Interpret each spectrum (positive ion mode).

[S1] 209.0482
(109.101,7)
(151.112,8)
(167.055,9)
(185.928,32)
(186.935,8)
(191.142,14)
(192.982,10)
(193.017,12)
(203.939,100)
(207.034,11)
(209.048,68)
Likely inorganic or metal-containing ion. Estimated probability 0.80. RT 5.1 min.

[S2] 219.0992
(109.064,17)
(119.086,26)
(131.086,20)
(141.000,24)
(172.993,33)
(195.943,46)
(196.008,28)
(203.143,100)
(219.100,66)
The ion is C11H16NaO3+. Another ion of the same compound would help confirm this. RT 5.3 min.

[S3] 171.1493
(55.055,22) (C4H7+)
(69.071,15) (C5H9+)
(72.045,83) (C3H6NO+)
(73.065,79) (C4H9O+)
(81.070,4) (C6H9+)
(83.086,23) (C6H11+)
(89.071,100) (C3H9N2O+)
(93.071,2)
(95.086,6) (C7H11+)
(97.065,3)
(109.102,2)
(111.081,3)
(113.097,4)
(123.116,2)
(148.977,4)
(153.128,5)
(156.094,3)
(171.150,84) (C9H19N2O+ precursor)
[M+H]+ of C9H18N2O; a weak lead is 3-Cyclohexyl-1,1-dimethylurea, CN(C)C(=O)NC1CCCCC1 or something close to it. Estimated probability 0.54. RT 5.2 min.
Chance of each structure for C9H18N2O [M+H]+: 3-Cyclohexyl-1,1-dimethylurea, CN(C)C(=O)NC1CCCCC1 (0.31); other (0.69)

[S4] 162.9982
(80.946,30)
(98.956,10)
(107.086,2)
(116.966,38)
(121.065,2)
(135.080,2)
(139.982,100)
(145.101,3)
Likely inorganic or metal-containing ion. Estimated probability 0.80. RT 5.1 min.

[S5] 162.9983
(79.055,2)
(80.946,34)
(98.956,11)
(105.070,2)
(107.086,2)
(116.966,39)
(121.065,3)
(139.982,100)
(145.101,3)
Likely inorganic or metal-containing ion. Estimated probability 0.80. RT 5.2 min.

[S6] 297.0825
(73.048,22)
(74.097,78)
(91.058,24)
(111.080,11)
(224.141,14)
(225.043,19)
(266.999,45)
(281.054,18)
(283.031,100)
Reads as iron adduct ion (FeC10H25O4S+). Estimated probability 0.68. RT 5.4 min.

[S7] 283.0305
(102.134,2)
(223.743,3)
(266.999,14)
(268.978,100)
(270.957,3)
Likely inorganic or metal-containing ion. Estimated probability 0.80. RT 5.2 min.

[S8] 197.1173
(81.071,24) (C6H9+)
(83.050,10) (C5H7O+)
(91.055,10) (C7H7+)
(93.070,21) (C7H9+)
(95.050,14) (C6H7O+)
(95.086,9) (C7H11+)
(99.044,11) (C5H7O2+)
(105.071,9) (C8H9+)
(107.086,47) (C8H11+)
(109.102,12) (C8H13+)
(119.086,15) (C9H11+)
(133.101,53) (C10H13+)
(135.117,48) (C10H15+)
(137.096,15) (C9H13O+)
(151.112,18) (C10H15O+)
(161.096,41) (C11H13O+)
(179.107,100) (C11H15O2+)
(197.117,79) (C11H17O3+ precursor)
[M+H]+ of C11H16O3, probably Loliolide, CC1(C)CC(O)CC2(C)OC(=O)C=C12. Class: Benzofurans. Estimated probability 0.82. RT 5.4 min.
Chance of each structure for C11H16O3 [M+H]+: Loliolide, CC1(C)CC(O)CC2(C)OC(=O)C=C12 (0.82); other (0.18)

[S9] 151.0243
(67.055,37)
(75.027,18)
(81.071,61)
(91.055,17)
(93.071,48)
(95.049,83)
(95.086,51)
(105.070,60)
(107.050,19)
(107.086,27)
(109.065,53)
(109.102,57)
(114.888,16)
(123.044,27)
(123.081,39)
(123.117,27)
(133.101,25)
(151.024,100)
No confident formula. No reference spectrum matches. RT 5.0 min.

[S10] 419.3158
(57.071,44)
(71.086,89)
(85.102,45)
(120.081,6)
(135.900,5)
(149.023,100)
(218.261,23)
Ranked ion formulas (unconfirmed): C26H43O4+ 0.77. The first would be C26H42O4 as [M+H]+. Under C26H43O4+: main product ions: 149.023 C8H5O3+, 85.102 C6H13+, 71.086 C5H11+, 57.071 C4H9+. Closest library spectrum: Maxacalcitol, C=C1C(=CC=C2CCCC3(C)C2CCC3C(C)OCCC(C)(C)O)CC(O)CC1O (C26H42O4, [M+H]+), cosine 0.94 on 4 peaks; too weak to name it. RT 5.4 min.

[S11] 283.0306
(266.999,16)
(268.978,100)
Likely inorganic or metal-containing ion. Estimated probability 0.80. RT 5.1 min.

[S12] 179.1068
(59.050,17) (C3H7O+)
(79.055,17) (C6H7+)
(81.071,20) (C6H9+)
(91.055,18) (C7H7+)
(93.070,19) (C7H9+)
(95.050,15) (C6H7O+)
(95.086,18) (C7H11+)
(105.070,30) (C8H9+)
(107.086,25) (C8H11+)
(109.101,17) (C8H13+)
(119.086,50) (C9H11+)
(121.065,29) (C8H9O+)
(133.102,39) (C10H13+)
(134.060,78)
(137.096,25) (C9H13O+)
(161.096,51) (C11H13O+)
(162.055,100)
(179.106,71) (C11H15O2+ precursor)
C11H15O2+; most likely C11H14O2 as [M+H]+. No structure assigned. Estimated probability 0.85. RT 5.2 min.
Chance of each structure for C11H14O2 [M+H]+: tricyclo[3.3.3.01,5]undecane-3,7-dione, O=C1CC23CCCC2(C1)CC(=O)C3 (0.07); CC12CCC(=O)C=C1CCCC2=O (0.05); 3-methyldeca-3,5,7-triene-2,9-dione, CC(=O)C=CC=CC=C(C)C(C)=O (0.04); 10-methyl-11-oxatricyclo[6.2.1.01,5]undec-9-en-6-one, CC1=CC2CC(=O)C3CCCC13O2 (0.03); other (0.81)

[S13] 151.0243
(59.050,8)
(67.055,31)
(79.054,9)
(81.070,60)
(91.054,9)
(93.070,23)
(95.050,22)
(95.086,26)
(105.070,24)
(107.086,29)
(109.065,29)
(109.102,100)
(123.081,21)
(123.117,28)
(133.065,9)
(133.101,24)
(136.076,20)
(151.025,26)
No confident formula. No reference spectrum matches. RT 5.1 min.

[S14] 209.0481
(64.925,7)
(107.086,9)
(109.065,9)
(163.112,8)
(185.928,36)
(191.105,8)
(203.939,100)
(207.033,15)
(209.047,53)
Likely inorganic or metal-containing ion. Estimated probability 0.80. RT 5.2 min.

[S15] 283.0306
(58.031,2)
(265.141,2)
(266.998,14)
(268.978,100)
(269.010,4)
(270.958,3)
Likely inorganic or metal-containing ion. Estimated probability 0.80. RT 5.4 min.

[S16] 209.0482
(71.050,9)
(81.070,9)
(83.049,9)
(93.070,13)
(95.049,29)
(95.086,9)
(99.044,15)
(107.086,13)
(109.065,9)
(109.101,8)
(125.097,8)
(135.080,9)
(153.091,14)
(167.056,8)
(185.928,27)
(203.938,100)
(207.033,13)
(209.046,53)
Likely inorganic or metal-containing ion. A better scan would help confirm this. Estimated probability 0.78. RT 5.0 min.

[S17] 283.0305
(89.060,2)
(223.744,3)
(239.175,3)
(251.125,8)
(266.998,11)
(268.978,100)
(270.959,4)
Likely inorganic or metal-containing ion. Estimated probability 0.80. RT 5.1 min.

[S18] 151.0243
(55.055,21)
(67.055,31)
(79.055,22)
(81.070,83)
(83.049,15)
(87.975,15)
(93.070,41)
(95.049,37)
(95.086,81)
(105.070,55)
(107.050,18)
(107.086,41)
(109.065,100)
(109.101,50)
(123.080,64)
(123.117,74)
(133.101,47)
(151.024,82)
No confident formula. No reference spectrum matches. RT 5.4 min.

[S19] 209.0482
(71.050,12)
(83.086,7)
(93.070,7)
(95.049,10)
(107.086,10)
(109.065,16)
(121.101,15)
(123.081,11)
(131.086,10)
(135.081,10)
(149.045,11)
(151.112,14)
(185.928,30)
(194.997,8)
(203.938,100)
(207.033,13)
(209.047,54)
Likely inorganic or metal-containing ion. A better scan would help confirm this. Estimated probability 0.78. RT 5.4 min.

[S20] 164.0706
(55.935,3)
(72.938,3)
(80.946,3)
(81.070,4) (C6H9+)
(81.945,6)
(91.055,6) (C7H7+)
(93.058,3)
(94.065,4)
(108.081,56) (C7H10N+)
(116.966,5)
(117.966,7)
(122.060,4) (C7H8NO+)
(136.076,100) (C8H10NO+)
(139.982,6)
(140.983,19)
(146.060,2)
(149.047,3)
(164.071,70) (C9H10NO2+ precursor)
The ion is C9H10NO2+. A better scan would help confirm this. Estimated probability 0.98. RT 5.3 min.

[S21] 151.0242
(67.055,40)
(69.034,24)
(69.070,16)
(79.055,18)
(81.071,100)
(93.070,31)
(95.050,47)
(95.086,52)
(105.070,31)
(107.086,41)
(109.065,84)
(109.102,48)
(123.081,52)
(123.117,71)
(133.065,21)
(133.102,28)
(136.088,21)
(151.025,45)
No confident formula. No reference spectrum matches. RT 5.5 min.

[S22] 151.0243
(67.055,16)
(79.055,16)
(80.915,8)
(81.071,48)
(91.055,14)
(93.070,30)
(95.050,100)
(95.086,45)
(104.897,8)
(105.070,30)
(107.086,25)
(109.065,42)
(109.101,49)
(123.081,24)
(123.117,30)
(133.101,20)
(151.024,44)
No confident formula. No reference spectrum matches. RT 5.2 min.

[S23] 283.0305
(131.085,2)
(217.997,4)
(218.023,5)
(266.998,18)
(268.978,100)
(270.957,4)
Likely inorganic or metal-containing ion. Estimated probability 0.80. RT 5.5 min.

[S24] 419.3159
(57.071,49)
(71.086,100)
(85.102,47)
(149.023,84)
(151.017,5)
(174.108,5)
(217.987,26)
Ranked ion formulas (unconfirmed): C26H43O4+ 0.87. The first would be C26H42O4 as [M+H]+. Under C26H43O4+: assigned ions: 149.023 C8H5O3+, 85.102 C6H13+, 71.086 C5H11+, 57.071 C4H9+. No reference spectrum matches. RT 5.1 min.

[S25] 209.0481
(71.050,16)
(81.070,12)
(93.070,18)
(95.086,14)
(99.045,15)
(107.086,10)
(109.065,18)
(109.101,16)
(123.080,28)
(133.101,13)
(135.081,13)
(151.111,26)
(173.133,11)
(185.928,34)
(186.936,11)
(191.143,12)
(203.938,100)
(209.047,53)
Likely inorganic or metal-containing ion. A better scan would help confirm this. Estimated probability 0.78. RT 5.5 min.

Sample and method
Species: Synechococcus sp. PCC 7502
Mass spectrometer: Q Exactive HF
Setting: shaking flask culture
Extract: solid phase extraction
Material: culture supernatant
Study: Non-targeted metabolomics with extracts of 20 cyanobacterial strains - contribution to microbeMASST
